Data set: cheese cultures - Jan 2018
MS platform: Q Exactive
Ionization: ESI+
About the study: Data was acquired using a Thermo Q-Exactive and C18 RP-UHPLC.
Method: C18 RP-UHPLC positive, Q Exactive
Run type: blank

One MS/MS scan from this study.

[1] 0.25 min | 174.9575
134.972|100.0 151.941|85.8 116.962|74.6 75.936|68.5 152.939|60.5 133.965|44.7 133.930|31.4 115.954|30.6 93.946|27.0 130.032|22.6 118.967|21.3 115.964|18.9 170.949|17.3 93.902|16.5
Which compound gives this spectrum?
Likely inorganic or metal-containing ion. (p = 0.65)
